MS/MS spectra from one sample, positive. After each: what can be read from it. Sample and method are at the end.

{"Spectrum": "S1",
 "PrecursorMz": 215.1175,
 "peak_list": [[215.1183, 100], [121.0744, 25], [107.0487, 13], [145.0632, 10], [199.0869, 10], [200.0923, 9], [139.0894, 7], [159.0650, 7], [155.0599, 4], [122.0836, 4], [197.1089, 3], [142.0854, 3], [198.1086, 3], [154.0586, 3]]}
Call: Fragments with one fitting formula: 155.0599 C10H7N2+, 107.0487 C7H7O+. No confident formula. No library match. It comes off at 5.8 min.

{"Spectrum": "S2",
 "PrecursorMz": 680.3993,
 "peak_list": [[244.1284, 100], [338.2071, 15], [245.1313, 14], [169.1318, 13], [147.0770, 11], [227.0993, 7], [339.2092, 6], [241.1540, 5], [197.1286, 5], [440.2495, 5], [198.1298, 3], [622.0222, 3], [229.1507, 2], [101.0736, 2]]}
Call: C32H54N7O9+; most likely C32H53N7O9 as [M+H]+. No structure assigned. Confidence 0.80. It comes off at 5.7 min.
Peaks: 169.1318: C9H17N2O+ | 241.1540: C12H21N2O3+ | 338.2071: C18H24N7+

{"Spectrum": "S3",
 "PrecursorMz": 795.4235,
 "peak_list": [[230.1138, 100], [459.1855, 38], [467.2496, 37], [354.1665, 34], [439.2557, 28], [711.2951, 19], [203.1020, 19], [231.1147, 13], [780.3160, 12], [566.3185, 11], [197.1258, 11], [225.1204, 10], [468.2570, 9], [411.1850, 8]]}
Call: C36H59N8O12+; most likely C36H58N8O12 as [M+H]+. No structure assigned. Confidence 0.77. It comes off at 5.8 min.
Structure candidates for C36H58N8O12 [M+H]+, most likely first: CCC(C)C(NC(=O)C(CCC(=O)O)NC(=O)C(CC(C)C)NC(=O)C1CCC(=O)N1)C(=O)NC(C(=O)N1CCCC1C(=O)NC(CC(N)=O)C(=O)O)C(C)C (in silico) 0.08 | CCC(C)C(NC(=O)C1CCC(=O)N1)C(=O)NC(CCC(=O)O)C(=O)NC(C(=O)NC(C(=O)N1CCCC1C(=O)NC(CC(N)=O)C(=O)O)C(C)C)C(C)CC (in silico) 0.03 | other 0.89
Peaks: 197.1258: C8H15N5O+• | 225.1204: C9H15N5O2+• | 230.1138: C10H12N7+ | 459.1855: C22H27N4O7+ | 566.3185: C32H44N3O6+

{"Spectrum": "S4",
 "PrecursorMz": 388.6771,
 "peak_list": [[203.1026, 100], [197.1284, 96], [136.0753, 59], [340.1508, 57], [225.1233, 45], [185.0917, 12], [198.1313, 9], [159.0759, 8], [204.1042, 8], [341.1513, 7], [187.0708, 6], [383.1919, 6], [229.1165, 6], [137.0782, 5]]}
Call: Fragments with one fitting formula: 159.0759 C6H11N2O3+, 136.0753 C8H10NO+. No confident formula. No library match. It comes off at 5.8 min.

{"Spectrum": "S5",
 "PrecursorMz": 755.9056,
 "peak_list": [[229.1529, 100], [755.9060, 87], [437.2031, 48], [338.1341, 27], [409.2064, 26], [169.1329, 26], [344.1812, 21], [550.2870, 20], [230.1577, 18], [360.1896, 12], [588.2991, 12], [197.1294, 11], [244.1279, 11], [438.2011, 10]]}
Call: Fragments with one fitting formula: 169.1329 C9H17N2O+. No confident formula. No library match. It comes off at 5.2 min.

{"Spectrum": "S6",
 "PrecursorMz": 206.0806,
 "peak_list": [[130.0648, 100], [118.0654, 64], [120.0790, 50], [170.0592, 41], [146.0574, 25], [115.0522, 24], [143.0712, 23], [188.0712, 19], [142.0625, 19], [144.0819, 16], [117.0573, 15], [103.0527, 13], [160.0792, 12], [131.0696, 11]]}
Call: Neutral losses: 2 H2O to 170.0592, C3H2O3 to 120.0790. Fragments with one fitting formula: 130.0648 C9H8N+. No confident formula. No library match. It comes off at 5.9 min.

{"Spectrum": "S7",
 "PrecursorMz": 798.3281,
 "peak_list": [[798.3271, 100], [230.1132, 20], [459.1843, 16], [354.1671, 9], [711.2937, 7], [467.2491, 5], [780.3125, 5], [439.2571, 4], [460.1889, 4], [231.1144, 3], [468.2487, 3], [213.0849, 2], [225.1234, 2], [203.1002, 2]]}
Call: C35H49N7NaO13+; most likely C35H49N7O13 as [M+Na]+. No structure assigned. This ion alone may not settle the call. Confidence 0.85. It comes off at 5.8 min.
Peaks: 203.1002: C7H12N6Na+ | 225.1234: C14H18NaO+ | 780.3125: C35H47N7NaO12+ loss of H2O | 798.3271: precursor

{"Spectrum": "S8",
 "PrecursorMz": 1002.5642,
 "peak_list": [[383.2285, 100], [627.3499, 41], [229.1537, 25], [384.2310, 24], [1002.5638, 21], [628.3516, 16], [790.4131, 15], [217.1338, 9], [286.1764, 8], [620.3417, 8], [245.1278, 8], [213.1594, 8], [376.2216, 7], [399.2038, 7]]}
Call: C52H76N9O11+; most likely C52H75N9O11 as [M+H]+. No structure assigned. Confidence 0.88. It comes off at 5.2 min.
Peaks: 229.1537: C11H21N2O3+ | 245.1278: C14H17N2O2+ | 286.1764: C14H20N7+ | 383.2285: C19H27N8O+ | 399.2038: C26H27N2O2+ | 790.4131: C45H60NO11+ | 1002.5638: precursor

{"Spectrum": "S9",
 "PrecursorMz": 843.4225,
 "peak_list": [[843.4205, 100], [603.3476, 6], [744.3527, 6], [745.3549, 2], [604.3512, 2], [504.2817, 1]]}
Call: C38H60N8NaO12+; most likely C38H60N8O12 as [M+Na]+. No structure assigned. This ion alone may not settle the call. Confidence 0.87. It comes off at 5.5 min.
Peaks: 744.3527: C35H50N7O11+ loss of C3H10NNaO | 843.4205: precursor

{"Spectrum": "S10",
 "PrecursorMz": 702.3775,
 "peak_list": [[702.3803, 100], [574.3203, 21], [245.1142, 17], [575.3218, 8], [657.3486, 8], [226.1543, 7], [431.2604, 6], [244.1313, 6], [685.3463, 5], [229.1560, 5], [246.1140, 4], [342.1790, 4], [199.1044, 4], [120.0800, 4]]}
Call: Neutral losses: NH3 to 685.3463. Fragments with one fitting formula: 120.0800 C8H10N+. No confident formula. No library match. It comes off at 5.7 min.

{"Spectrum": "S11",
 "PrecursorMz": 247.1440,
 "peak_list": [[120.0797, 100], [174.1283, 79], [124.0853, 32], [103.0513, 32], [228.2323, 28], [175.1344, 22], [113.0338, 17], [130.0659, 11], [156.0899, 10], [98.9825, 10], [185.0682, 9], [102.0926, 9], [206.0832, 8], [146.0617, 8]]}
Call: Tentative composition C14H19N2O2+. It comes off at 5.6 min.

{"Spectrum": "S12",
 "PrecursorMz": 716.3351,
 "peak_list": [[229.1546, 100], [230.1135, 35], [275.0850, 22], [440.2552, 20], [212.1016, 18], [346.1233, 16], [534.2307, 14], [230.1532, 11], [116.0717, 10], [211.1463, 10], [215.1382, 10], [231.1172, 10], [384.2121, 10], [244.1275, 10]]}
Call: Candidate ion formulas, none certain: C34H51N3NaO12+ 0.36. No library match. It comes off at 6.0 min.

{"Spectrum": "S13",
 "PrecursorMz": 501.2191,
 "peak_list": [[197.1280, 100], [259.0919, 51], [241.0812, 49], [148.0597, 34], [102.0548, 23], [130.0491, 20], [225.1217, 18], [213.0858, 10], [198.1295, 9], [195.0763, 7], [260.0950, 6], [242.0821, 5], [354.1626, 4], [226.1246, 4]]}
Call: C21H33N4O10+; most likely C21H32N4O10 as [M+H]+. No structure assigned. Class: Polypeptides. Confidence 0.89. It comes off at 5.5 min.
Structure candidates for C21H32N4O10 [M+H]+, most likely first: CC(C)CC(NC(=O)C1CCC(=O)N1)C(=O)NC(CCC(=O)O)C(=O)NC(CCC(=O)O)C(=O)O (in silico) 0.08 | CCC(C)C(NC(=O)C1CCC(=O)N1)C(=O)NC(CCC(=O)O)C(=O)NC(CCC(=O)O)C(=O)O (in silico) 0.07 | other 0.85
Peaks: 102.0548: C4H8NO2+ | 130.0491: C5H8NO3+ | 148.0597: C5H10NO4+ | 197.1280: C10H17N2O2+ | 213.0858: C9H13N2O4+ | 225.1217: C11H17N2O3+ | 241.0812: C10H13N2O5+ | 259.0919: C10H15N2O6+

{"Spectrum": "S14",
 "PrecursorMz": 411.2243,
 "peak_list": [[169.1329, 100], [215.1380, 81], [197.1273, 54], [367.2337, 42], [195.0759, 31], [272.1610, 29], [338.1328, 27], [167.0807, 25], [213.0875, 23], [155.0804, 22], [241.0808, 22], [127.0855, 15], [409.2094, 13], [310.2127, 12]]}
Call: Neutral losses: CO2 to 367.2337. Fragments with one fitting formula: 169.1329 C9H17N2O+, 167.0807 C8H11N2O2+, 155.0804 C7H11N2O2+. No confident formula. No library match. It comes off at 5.5 min.

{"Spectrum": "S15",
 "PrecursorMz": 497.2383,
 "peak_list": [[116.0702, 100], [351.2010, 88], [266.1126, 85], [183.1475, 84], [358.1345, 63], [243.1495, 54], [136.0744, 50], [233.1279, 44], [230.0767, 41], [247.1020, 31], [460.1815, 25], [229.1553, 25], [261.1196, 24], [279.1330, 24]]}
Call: Fragments with one fitting formula: 116.0702 C5H10NO2+. No confident formula. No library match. It comes off at 5.2 min.

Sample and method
Source: Cutibacterium acnes
Instrument: maXis
Medium: BHI broth, anaerobic
Treatment: monoculture
Extract: methanol-water (4:1)
Material: culture supernatant
Strain: KPA171202
Time: day 9
Project: C.acnes and S.aureus BHI coculture
